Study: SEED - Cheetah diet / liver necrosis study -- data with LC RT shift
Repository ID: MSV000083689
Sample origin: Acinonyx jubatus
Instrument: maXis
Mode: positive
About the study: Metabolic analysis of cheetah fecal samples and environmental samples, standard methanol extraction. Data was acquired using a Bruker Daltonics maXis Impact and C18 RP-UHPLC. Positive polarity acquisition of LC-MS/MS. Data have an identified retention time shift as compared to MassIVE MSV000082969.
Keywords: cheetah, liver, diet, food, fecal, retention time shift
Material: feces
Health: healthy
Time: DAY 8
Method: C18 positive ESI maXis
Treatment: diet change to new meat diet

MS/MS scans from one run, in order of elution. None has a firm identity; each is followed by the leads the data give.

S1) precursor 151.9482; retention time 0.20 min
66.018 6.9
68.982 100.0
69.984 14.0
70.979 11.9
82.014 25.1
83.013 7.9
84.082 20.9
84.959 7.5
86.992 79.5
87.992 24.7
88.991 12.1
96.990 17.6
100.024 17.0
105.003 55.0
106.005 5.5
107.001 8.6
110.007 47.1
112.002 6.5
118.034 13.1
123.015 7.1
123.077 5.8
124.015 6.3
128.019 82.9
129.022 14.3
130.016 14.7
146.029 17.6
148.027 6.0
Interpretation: Formula: undetermined. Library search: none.

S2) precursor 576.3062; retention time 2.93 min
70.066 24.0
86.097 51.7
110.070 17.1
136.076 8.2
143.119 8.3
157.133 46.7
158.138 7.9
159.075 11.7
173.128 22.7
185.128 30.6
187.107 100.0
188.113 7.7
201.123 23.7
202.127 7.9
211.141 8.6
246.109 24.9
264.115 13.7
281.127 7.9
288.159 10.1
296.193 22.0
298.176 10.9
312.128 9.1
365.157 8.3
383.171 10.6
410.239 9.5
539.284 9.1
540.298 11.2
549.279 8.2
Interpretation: Fragments with one fitting formula: 136.076 C8H10NO+, 110.070 C5H8N3+, 86.097 C5H12N+. Often a marker: 110.070 (histidine immonium), 86.097 (leucine or isoleucine immonium); isomers are possible. Formula: undetermined. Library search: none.

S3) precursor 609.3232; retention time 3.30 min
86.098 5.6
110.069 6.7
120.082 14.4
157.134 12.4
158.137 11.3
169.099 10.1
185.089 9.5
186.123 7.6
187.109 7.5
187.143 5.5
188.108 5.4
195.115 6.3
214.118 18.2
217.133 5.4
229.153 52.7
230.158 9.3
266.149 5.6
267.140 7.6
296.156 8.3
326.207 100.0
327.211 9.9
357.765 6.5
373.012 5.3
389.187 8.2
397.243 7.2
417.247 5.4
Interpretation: Ion formula probably C26H46N6NaO9+. This ion alone may not settle the call.

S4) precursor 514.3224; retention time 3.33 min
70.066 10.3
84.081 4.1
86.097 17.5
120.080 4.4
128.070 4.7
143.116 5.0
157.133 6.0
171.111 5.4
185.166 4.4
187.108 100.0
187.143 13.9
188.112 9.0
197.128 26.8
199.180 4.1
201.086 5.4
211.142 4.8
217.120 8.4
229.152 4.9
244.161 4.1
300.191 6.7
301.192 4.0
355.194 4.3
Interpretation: Ion formula probably C24H44N5O7+.
